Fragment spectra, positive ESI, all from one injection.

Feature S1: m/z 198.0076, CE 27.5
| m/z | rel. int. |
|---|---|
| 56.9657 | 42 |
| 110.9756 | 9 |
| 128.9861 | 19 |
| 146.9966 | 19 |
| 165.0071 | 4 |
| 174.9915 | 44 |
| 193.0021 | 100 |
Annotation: Reads as calcium adduct ion (CaC6H8NO4+). Estimated probability 0.94.

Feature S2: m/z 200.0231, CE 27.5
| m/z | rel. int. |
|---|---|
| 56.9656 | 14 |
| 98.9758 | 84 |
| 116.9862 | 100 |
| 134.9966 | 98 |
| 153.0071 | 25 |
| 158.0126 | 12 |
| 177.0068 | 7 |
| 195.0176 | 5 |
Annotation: Reads as inorganic or metal-containing ion. Estimated probability 0.80.

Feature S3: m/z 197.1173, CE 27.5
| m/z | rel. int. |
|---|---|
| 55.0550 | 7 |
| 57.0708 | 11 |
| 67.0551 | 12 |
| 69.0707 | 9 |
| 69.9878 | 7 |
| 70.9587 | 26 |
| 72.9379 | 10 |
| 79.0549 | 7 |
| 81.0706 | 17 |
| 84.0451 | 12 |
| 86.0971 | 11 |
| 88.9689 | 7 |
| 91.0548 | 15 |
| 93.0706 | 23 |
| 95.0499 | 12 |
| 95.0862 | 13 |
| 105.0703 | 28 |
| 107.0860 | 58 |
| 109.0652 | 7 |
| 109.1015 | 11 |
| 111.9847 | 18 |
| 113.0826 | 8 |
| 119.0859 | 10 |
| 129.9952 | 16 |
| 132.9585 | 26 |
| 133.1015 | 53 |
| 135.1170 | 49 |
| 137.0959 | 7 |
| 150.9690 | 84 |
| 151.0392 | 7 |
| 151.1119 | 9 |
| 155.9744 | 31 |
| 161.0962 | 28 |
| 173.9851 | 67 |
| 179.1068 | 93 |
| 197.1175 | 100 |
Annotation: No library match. No confident formula. Precursor loses H2O to 179.1068, 2 H2O to 161.0962, CH2O2 + H2O to 133.1015. Small ions: 151.1119 C10H15O+, 135.1170 C10H15+, 133.1015 C10H13+, 119.0859 C9H11+, 109.1015 C8H13+, 109.0652 C7H9O+, 107.0860 C8H11+, 105.0703 C8H9+, 95.0862 C7H11+, 95.0499 C6H7O+, 93.0706 C7H9+, 91.0548 C7H7+, 86.0971 C5H12N+, 81.0706 C6H9+, 79.0549 C6H7+, 55.0550 C4H7+. Commonly read as 91.0548 (benzyl or tropylium), though other structures fit.

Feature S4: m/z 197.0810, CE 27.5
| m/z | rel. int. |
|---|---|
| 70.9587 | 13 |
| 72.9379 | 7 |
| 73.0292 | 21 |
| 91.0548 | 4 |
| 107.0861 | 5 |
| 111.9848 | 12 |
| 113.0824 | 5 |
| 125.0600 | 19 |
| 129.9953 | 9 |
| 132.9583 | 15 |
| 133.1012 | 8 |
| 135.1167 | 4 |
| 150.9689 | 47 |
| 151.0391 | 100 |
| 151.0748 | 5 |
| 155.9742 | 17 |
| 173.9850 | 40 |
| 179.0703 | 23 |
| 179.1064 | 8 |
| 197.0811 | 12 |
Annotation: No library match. No confident formula. Precursor loses H2O to 179.0703, C2H6O to 151.0391. Small ions: 125.0600 C7H9O2+, 107.0861 C8H11+, 73.0292 C3H5O2+.

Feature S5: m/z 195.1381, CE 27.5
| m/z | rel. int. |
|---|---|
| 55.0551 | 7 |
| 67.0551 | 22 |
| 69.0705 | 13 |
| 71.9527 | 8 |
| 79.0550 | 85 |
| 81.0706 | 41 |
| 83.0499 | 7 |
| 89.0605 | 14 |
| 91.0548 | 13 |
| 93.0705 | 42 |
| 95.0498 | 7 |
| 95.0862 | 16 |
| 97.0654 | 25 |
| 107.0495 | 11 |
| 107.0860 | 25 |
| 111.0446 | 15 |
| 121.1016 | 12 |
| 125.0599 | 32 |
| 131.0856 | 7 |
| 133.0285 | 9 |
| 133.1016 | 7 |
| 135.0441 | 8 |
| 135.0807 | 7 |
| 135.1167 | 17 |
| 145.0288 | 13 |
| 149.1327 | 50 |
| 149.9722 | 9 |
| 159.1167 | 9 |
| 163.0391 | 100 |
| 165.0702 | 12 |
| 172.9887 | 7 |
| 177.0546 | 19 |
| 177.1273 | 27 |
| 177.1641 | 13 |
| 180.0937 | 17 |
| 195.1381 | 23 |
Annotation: Tentative composition C12H19O2+. The call may need more than this one scan. Estimated probability 0.84.
Fragment ions: m/z 195.1381 C12H19O2+ (precursor); m/z 177.1273 C12H17O+ loss of H2O; m/z 159.1167 C12H15+ loss of 2 H2O; m/z 149.1327 C11H17+ loss of CH2O2; m/z 135.1167 C10H15+ loss of C2H4O2; m/z 135.0807 C9H11O+ loss of C3H8O; m/z 133.1016 C10H13+ loss of C2H6O2; m/z 131.0856 C10H11+ loss of C2H8O2; m/z 125.0599 C7H9O2+ loss of C5H10; m/z 121.1016 C9H13+ loss of C3H6O2; m/z 111.0446 C6H7O2+ loss of C6H12; m/z 107.0860 C8H11+ loss of C4H8O2; m/z 107.0495 C7H7O+ loss of C5H12O; m/z 97.0654 C6H9O+ loss of C6H10O; m/z 95.0862 C7H11+; m/z 95.0498 C6H7O+; m/z 93.0705 C7H9+; m/z 91.0548 C7H7+; m/z 83.0499 C5H7O+; m/z 81.0706 C6H9+; m/z 79.0550 C6H7+; m/z 69.0705 C5H9+; m/z 67.0551 C5H7+; m/z 55.0551 C4H7+

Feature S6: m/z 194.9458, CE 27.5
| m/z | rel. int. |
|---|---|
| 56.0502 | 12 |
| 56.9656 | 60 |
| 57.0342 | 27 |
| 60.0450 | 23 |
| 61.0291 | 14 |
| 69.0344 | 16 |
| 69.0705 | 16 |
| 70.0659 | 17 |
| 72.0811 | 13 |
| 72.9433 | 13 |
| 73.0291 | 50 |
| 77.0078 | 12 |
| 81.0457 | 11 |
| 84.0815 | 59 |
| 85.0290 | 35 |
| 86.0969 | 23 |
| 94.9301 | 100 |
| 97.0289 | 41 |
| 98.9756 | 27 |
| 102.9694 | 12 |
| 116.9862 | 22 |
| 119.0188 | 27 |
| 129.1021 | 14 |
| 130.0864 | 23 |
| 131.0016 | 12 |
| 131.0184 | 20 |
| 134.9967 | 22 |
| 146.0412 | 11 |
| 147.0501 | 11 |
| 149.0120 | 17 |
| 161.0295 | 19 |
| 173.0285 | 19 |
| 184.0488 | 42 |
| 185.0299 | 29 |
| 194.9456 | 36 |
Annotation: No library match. No confident formula.

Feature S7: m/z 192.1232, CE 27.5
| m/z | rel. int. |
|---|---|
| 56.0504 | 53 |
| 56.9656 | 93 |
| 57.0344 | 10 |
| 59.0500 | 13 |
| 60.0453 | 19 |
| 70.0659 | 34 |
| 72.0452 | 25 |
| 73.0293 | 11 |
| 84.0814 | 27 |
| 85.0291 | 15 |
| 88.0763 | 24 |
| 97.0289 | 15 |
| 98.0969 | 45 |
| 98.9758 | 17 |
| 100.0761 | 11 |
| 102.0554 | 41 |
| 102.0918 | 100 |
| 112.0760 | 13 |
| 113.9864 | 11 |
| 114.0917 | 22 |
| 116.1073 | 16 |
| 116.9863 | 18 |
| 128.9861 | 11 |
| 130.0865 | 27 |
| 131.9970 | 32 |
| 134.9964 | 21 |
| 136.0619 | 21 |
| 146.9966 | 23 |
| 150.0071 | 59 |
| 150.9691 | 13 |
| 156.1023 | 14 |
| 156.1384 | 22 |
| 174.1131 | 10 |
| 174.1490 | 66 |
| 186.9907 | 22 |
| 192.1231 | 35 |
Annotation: Ion C8H18NO4+, likely [M+H]+ of C8H17NO4; structure open. Estimated probability 0.82.
Fragment ions: m/z 192.1231 C8H18NO4+ (precursor); m/z 174.1131 C8H16NO3+ loss of H2O; m/z 156.1023 C8H14NO2+ loss of 2 H2O; m/z 130.0865 C6H12NO2+ loss of C2H6O2; m/z 116.1073 C6H14NO+ loss of C2H4O3; m/z 114.0917 C6H12NO+ loss of C2H6O3; m/z 112.0760 C6H10NO+ loss of C2H8O3; m/z 102.0918 C5H12NO+ loss of C3H6O3; m/z 102.0554 C4H8NO2+ loss of C4H10O2; m/z 100.0761 C5H10NO+ loss of C3H8O3; m/z 98.0969 C6H12N+ loss of C2H6O4; m/z 97.0289 C5H5O2+ loss of C3H13NO2; m/z 88.0763 C4H10NO+; m/z 85.0291 C4H5O2+; m/z 84.0814 C5H10N+; m/z 73.0293 C3H5O2+; m/z 72.0452 C3H6NO+; m/z 70.0659 C4H8N+; m/z 60.0453 C2H6NO+; m/z 59.0500 C3H7O+; m/z 57.0344 C3H5O+; m/z 56.0504 C3H6N+
Possible structures for C8H17NO4 [M+H]+ (probability): 2-ethyl-6-(hydroxymethyl)piperidine-3,4,5-triol, CCC1NC(CO)C(O)C(O)C1O (0.14); 2-(hydroxymethyl)-5-(2-hydroxypropyl)pyrrolidine-3,4-diol, CC(O)CC1NC(CO)C(O)C1O (0.11); Mycaminose, CC(O)C(O)C(C(O)C=O)N(C)C (0.07); none of these (0.68)

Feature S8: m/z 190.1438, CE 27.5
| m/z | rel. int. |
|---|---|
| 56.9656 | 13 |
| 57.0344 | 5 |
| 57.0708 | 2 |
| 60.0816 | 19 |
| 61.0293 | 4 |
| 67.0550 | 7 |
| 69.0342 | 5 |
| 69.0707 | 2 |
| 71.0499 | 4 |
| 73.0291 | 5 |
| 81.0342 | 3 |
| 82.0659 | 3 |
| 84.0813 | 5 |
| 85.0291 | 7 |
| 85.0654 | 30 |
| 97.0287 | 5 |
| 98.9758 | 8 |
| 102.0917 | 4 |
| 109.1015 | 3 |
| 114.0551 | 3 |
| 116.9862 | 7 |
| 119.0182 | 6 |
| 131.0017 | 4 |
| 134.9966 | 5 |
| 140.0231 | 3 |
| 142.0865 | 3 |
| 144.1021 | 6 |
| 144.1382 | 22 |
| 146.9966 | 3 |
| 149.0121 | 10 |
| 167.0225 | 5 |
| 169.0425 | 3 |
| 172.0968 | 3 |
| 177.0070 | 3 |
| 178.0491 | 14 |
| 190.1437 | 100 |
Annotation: Tentative composition C9H20NO3+. The call may need more than this one scan. Estimated probability 0.83.
Fragment ions: m/z 190.1437 C9H20NO3+ (precursor); m/z 144.1382 C8H18NO+ loss of CH2O2; m/z 144.1021 C7H14NO2+ loss of C2H6O; m/z 142.0865 C7H12NO2+ loss of C2H8O; m/z 109.1015 C8H13+ loss of CH7NO3; m/z 102.0917 C5H12NO+ loss of C4H8O2; m/z 97.0287 C5H5O2+ loss of C4H15NO; m/z 85.0654 C5H9O+; m/z 85.0291 C4H5O2+; m/z 84.0813 C5H10N+; m/z 82.0659 C5H8N+; m/z 81.0342 C5H5O+; m/z 73.0291 C3H5O2+; m/z 71.0499 C4H7O+; m/z 69.0707 C5H9+; m/z 69.0342 C4H5O+; m/z 67.0550 C5H7+; m/z 61.0293 C2H5O2+; m/z 60.0816 C3H10N+; m/z 57.0708 C4H9+; m/z 57.0344 C3H5O+
Possible structures for C9H19NO3 [M+H]+ (probability): 2-hydroxy-6-(trimethylazaniumyl)hexanoate, C[N+](C)(C)CCCCC(O)C(=O)[O-] (0.17); none of these (0.83)

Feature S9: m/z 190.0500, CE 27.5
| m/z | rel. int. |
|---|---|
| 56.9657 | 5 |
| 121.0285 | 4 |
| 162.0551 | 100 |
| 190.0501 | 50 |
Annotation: Ion C10H8NO3+, likely [M+H]+ of C10H7NO3; structure open. Estimated probability 0.82.
Fragment ions: m/z 190.0501 C10H8NO3+ (precursor); m/z 162.0551 C9H8NO2+ loss of CO; m/z 121.0285 C7H5O2+ loss of C3H3NO
Possible structures for C10H7NO3 [M+H]+ (probability): Kynurenic acid, O=C(O)c1cc(=O)c2ccccc2[nH]1 (0.13); none of these (0.87)

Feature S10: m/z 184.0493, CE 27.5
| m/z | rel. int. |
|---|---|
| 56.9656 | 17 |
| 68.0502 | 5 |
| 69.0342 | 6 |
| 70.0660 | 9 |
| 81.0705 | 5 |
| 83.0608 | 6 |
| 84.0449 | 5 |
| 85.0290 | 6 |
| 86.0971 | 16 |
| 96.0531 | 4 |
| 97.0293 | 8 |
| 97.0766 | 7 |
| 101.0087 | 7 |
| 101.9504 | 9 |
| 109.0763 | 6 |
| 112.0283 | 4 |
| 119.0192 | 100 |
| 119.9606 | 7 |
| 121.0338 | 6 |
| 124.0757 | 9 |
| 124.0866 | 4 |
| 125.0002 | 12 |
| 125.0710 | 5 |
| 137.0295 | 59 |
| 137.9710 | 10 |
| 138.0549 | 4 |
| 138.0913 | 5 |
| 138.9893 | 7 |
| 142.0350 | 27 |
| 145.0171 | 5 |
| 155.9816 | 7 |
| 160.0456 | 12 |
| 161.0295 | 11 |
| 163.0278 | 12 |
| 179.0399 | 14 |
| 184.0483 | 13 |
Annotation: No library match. No confident formula. Small ions: 68.0502 C4H6N+.

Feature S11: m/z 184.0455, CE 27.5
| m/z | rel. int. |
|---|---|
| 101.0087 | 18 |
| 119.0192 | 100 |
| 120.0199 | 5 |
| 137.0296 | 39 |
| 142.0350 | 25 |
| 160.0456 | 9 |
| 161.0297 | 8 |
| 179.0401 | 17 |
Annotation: Reads as magnesium adduct ion (MgC6H10NO4+). Estimated probability 0.63.

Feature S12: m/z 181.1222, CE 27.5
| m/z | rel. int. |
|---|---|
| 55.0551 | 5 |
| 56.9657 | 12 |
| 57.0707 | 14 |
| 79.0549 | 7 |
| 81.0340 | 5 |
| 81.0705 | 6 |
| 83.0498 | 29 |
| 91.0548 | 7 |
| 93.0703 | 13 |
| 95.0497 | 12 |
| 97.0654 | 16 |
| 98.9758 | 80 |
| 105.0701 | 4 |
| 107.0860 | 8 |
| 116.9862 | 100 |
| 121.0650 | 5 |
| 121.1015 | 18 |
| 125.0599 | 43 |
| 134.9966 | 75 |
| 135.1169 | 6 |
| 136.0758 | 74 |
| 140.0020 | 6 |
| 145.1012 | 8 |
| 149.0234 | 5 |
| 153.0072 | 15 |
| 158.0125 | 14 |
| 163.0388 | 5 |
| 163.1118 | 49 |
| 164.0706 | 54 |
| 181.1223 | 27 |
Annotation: Ion C11H17O2+, likely [M+H]+ of C11H16O2; structure open. Some main peaks are unassigned, so the spectrum may be mixed.

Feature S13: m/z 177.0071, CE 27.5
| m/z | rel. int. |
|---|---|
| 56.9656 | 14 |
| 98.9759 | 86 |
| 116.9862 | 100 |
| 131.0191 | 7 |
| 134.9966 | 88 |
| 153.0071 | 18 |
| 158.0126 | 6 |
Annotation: Reads as calcium adduct ion (CaC4H9O5+). Estimated probability 0.76.

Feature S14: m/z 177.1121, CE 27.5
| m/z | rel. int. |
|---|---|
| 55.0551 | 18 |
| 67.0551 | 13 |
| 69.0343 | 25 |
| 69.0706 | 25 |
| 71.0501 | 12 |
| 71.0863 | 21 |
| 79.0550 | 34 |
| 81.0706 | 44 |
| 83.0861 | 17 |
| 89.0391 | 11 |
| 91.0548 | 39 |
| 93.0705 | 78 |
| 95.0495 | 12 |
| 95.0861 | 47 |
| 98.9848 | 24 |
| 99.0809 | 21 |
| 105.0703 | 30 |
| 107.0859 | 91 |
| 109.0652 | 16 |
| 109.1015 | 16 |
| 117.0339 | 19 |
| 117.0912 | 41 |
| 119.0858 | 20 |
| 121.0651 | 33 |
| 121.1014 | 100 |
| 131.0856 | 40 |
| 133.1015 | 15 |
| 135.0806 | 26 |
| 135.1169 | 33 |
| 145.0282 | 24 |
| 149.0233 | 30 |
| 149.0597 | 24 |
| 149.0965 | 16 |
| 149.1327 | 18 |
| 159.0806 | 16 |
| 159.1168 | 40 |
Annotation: Tentative composition C8H17O4+.

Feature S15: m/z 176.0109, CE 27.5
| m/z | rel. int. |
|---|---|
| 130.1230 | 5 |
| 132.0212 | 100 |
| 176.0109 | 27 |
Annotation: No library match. Tentative formulas, best first: C6H7ClNO3+ (61% of fragment height). Precursor loses CO2 to 132.0212.

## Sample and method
Species named by the depositors: Causonis japonica
Instrument: Q Exactive
Data set: Reference metabolome of Causonis japonica, several tissues, redundant spectra removed
